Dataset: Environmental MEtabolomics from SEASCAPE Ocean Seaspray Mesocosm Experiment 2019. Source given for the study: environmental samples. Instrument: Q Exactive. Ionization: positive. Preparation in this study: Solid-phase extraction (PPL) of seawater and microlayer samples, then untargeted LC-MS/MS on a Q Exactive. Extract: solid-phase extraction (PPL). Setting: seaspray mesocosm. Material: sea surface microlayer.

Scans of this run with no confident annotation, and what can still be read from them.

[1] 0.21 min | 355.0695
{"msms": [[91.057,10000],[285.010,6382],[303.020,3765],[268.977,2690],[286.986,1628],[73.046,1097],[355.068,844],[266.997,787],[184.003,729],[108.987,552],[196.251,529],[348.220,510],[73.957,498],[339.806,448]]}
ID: Reads as siloxane background ion. Estimated probability 0.95.

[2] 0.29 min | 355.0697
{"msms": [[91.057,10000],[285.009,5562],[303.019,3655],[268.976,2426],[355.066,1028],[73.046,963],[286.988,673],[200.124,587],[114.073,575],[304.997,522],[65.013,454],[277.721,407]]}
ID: Reads as siloxane background ion. Estimated probability 0.95.

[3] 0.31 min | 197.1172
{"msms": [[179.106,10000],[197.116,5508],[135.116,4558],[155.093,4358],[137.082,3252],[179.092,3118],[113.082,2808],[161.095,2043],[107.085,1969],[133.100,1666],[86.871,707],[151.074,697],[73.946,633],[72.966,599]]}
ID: [M+H]+ of C11H16O3; probably Loliolide, CC1(C)CC(O)CC2(C)OC(=O)C=C12 or a near isomer. Estimated probability 0.79.
Ranked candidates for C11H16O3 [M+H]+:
- 44% Loliolide, CC1(C)CC(O)CC2(C)OC(=O)C=C12
- 56% something else
Assigned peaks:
- m/z 197.116 C11H17O3+ (precursor)
- m/z 179.106 C11H15O2+
- m/z 161.095 C11H13O+
- m/z 135.116 C10H15+
- m/z 133.100 C10H13+
- m/z 107.085 C8H11+

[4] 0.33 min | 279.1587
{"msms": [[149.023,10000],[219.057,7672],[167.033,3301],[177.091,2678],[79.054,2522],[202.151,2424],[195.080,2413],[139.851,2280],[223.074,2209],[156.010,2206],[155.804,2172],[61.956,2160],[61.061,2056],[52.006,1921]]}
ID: The ion is C16H23O4+.

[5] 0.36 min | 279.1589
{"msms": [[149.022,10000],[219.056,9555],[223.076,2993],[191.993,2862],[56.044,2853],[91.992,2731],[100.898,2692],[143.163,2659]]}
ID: Likely formula C16H22O4 ([M+H]+, ion C16H23O4+).

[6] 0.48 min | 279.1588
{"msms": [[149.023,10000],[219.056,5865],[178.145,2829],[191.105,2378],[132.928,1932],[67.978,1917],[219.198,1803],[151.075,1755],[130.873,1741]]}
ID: Likely formula C16H22O4 ([M+H]+, ion C16H23O4+).

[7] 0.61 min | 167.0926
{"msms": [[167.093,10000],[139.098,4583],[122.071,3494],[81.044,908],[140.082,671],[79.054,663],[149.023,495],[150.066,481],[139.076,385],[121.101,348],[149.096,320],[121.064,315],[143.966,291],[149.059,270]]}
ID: Likely formula C7H10N4O ([M+H]+, ion C7H11N4O+). Likely class: Diazines. Estimated probability 0.89.
Ranked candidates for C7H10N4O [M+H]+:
- 49% 4-amino-5-formamidomethyl-2-methylpyrimidine, Cc1ncc(CNC=O)c(N)n1
- 51% something else
Assigned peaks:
- m/z 167.093 C7H11N4O+ (precursor)
- m/z 150.066 C7H8N3O+
- m/z 140.082 C6H10N3O+
- m/z 139.098 C6H11N4+
- m/z 122.071 C6H8N3+
- m/z 81.044 C4H5N2+

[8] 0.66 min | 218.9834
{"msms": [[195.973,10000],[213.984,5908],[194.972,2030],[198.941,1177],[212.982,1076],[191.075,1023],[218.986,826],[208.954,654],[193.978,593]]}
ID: Reads as inorganic or metal-containing ion. Estimated probability 0.80.

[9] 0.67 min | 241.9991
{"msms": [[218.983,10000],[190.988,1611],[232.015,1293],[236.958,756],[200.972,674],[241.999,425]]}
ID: Reads as inorganic or metal-containing ion. Estimated probability 0.80.

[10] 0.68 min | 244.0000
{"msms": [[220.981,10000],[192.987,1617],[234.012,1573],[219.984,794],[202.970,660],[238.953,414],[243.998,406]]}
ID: Reads as inorganic or metal-containing ion. Estimated probability 0.80.

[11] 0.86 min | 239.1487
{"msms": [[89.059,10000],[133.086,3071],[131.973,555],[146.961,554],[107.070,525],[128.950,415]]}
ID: [M+H]+ of C10H22O6; best candidate, uncertain: pentaethylene glycol, OCCOCCOCCOCCOCCO. A better scan would help confirm this. Estimated probability 0.53.
Ranked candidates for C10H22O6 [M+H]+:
- 53% pentaethylene glycol, OCCOCCOCCOCCOCCO
- 3% 2-[2-[1-[2-(2-hydroxyethoxy)ethoxy]ethoxy]ethoxy]ethanol, CC(OCCOCCO)OCCOCCO
- 44% something else
Assigned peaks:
- m/z 133.086 C6H13O3+
- m/z 107.070 C4H11O3+
- m/z 89.059 C4H9O2+

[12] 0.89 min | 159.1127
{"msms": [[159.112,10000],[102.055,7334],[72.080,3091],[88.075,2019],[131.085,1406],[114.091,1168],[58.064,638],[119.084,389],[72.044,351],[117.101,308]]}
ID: Ion formula probably C7H15N2O2+. Estimated probability 0.86.
Assigned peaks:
- m/z 159.112 C7H15N2O2+ (precursor)
- m/z 114.091 C6H12NO+
- m/z 102.055 C4H8NO2+
- m/z 88.075 C4H10NO+
- m/z 72.080 C4H10N+
- m/z 72.044 C3H6NO+
- m/z 58.064 C3H8N+

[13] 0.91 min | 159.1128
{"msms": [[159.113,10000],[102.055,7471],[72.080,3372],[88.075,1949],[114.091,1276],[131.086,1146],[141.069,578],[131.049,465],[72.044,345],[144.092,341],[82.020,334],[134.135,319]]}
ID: Ion formula probably C7H15N2O2+. Estimated probability 0.86.
Assigned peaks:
- m/z 159.113 C7H15N2O2+ (precursor)
- m/z 114.091 C6H12NO+
- m/z 102.055 C4H8NO2+
- m/z 88.075 C4H10NO+
- m/z 72.080 C4H10N+
- m/z 72.044 C3H6NO+

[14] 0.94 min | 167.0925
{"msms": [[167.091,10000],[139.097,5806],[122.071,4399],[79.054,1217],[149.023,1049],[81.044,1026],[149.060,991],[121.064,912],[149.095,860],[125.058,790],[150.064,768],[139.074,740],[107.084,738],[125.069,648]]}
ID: Likely formula C7H10N4O ([M+H]+, ion C7H11N4O+). Likely class: Diazines. Estimated probability 0.88.
Ranked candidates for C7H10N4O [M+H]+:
- 48% 4-amino-5-formamidomethyl-2-methylpyrimidine, Cc1ncc(CNC=O)c(N)n1
- 52% something else
Assigned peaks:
- m/z 167.091 C7H11N4O+ (precursor)
- m/z 139.097 C6H11N4+
- m/z 139.074 C6H9N3O+•
- m/z 125.058 C5H7N3O+•
- m/z 122.071 C6H8N3+
- m/z 121.064 C6H7N3+•
- m/z 81.044 C4H5N2+

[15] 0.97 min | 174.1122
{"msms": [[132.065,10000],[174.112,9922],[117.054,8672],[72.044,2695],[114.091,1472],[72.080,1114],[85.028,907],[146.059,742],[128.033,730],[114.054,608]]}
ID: Likely formula C8H15NO3 ([M+H]+, ion C8H16NO3+). Estimated probability 0.72.
Ranked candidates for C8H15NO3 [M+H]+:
- 17% methyl 2-propan-2-yl-1,2-oxazolidine-5-carboxylate, COC(=O)C1CCN(C(C)C)O1
- 83% something else
Assigned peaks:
- m/z 174.112 C8H16NO3+ (precursor)
- m/z 132.065 C5H10NO3+
- m/z 117.054 C5H9O3+
- m/z 114.091 C6H12NO+
- m/z 114.054 C5H8NO2+
- m/z 85.028 C4H5O2+
- m/z 72.080 C4H10N+
- m/z 72.044 C3H6NO+

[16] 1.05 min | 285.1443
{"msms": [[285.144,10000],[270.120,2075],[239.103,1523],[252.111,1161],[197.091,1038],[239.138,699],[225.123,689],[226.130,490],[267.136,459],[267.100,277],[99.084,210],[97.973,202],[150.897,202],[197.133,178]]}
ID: [M+H]+ of C13H20N2O5, probably Palythene, CC=CNC1=C(OC)C(=NCC(=O)O)CC(O)(CO)C1. Likely class: Carboxylic acids and derivatives. Estimated probability 0.73.
Ranked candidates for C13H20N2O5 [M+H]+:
- 73% Palythene, CC=CNC1=C(OC)C(=NCC(=O)O)CC(O)(CO)C1
- 27% something else
Assigned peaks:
- m/z 285.144 C13H21N2O5+ (precursor)
- m/z 270.120 C12H18N2O5+•
- m/z 252.111 C12H16N2O4+•
- m/z 239.138 C12H19N2O3+
- m/z 239.103 C11H15N2O4+
- m/z 226.130 C11H18N2O3+•
- m/z 225.123 C11H17N2O3+
- m/z 197.091 C9H13N2O3+

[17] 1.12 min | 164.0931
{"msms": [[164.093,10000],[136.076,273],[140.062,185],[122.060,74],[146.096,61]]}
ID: Ion formula probably C7H10N5+.

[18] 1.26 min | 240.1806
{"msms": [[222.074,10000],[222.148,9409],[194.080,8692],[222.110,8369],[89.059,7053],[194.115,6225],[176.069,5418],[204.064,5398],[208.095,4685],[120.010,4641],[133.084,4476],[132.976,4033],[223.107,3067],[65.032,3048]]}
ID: Ion formula probably C10H26NO5+. A better scan would help confirm this.

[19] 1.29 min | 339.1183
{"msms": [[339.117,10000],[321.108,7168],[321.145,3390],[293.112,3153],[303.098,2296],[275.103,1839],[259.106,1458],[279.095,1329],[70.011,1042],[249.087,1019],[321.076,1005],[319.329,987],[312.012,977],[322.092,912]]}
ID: Likely formula C15H18N2O7 ([M+H]+, ion C15H19N2O7+). Likely class: Carboxylic acids and derivatives. Estimated probability 0.76.
Assigned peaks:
- m/z 339.117 C15H19N2O7+ (precursor)
- m/z 322.092 C15H16NO7+
- m/z 321.108 C15H17N2O6+
- m/z 303.098 C15H15N2O5+
- m/z 293.112 C14H17N2O5+
- m/z 275.103 C14H15N2O4+
- m/z 259.106 C14H15N2O3+
- m/z 249.087 C12H13N2O4+

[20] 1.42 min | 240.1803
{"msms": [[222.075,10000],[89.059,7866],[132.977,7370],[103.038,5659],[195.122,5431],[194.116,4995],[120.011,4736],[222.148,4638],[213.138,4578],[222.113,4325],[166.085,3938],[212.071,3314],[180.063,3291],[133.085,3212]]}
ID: Ion formula probably C10H26NO5+. A better scan would help confirm this.

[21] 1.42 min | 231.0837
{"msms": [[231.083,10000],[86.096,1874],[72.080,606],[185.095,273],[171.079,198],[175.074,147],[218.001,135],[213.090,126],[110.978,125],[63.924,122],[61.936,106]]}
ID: Low-mass fragments fit 72.080 C4H10N+. Formula: undetermined. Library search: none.

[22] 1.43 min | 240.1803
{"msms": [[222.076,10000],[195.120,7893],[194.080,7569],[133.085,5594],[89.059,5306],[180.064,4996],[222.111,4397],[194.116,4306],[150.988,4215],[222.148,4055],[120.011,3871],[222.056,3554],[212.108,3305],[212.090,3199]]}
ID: Ion formula probably C10H26NO5+. A better scan would help confirm this.

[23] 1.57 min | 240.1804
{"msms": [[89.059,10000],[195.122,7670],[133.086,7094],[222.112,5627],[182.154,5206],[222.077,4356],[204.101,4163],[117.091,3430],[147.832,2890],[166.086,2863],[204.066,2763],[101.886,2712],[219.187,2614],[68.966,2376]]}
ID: The ion is C10H26NO5+. A better scan would help confirm this.

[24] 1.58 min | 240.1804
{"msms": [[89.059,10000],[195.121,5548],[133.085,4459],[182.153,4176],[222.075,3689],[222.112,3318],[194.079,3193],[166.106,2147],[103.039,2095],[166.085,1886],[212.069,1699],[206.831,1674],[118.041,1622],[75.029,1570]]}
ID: The ion is C10H26NO5+. A better scan would help confirm this.

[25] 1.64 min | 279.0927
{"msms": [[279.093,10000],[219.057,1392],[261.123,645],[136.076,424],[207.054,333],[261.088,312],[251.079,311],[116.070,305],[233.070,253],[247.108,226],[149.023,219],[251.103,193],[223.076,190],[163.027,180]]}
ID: Low-mass fragments fit 136.076 C8H10NO+, 116.070 C5H10NO2+. Possible markers: 136.076 (tyrosine immonium). Formula: undetermined. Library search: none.

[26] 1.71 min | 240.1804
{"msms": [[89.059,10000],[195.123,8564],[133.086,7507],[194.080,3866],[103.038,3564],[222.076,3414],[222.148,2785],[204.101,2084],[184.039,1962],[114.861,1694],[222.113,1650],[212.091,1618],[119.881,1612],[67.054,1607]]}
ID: The ion is C10H26NO5+. A better scan would help confirm this.

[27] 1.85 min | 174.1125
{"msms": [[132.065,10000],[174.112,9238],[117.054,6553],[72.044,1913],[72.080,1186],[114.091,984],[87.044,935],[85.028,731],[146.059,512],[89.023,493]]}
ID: Likely formula C8H15NO3 ([M+H]+, ion C8H16NO3+). Estimated probability 0.73.
Ranked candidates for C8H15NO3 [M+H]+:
- 17% methyl 2-propan-2-yl-1,2-oxazolidine-5-carboxylate, COC(=O)C1CCN(C(C)C)O1
- 83% something else
Assigned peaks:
- m/z 174.112 C8H16NO3+ (precursor)
- m/z 132.065 C5H10NO3+
- m/z 117.054 C5H9O3+
- m/z 114.091 C6H12NO+
- m/z 89.023 C3H5O3+
- m/z 87.044 C4H7O2+
- m/z 85.028 C4H5O2+
- m/z 72.080 C4H10N+
- m/z 72.044 C3H6NO+

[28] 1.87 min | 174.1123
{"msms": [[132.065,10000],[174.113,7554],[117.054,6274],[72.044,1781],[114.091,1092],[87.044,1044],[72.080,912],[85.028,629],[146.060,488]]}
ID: Likely formula C8H15NO3 ([M+H]+, ion C8H16NO3+). Estimated probability 0.73.
Ranked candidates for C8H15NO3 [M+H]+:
- 17% methyl 2-propan-2-yl-1,2-oxazolidine-5-carboxylate, COC(=O)C1CCN(C(C)C)O1
- 83% something else
Assigned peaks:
- m/z 174.113 C8H16NO3+ (precursor)
- m/z 132.065 C5H10NO3+
- m/z 117.054 C5H9O3+
- m/z 114.091 C6H12NO+
- m/z 87.044 C4H7O2+
- m/z 85.028 C4H5O2+
- m/z 72.080 C4H10N+
- m/z 72.044 C3H6NO+

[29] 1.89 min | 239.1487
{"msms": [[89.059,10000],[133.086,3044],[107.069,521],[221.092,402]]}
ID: [M+H]+ of C10H22O6, probably pentaethylene glycol, OCCOCCOCCOCCOCCO. Likely class: Organooxygen compounds. Estimated probability 0.88.
Ranked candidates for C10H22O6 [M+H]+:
- 88% pentaethylene glycol, OCCOCCOCCOCCOCCO
- 12% something else
Assigned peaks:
- m/z 133.086 C6H13O3+
- m/z 107.069 C4H11O3+
- m/z 89.059 C4H9O2+
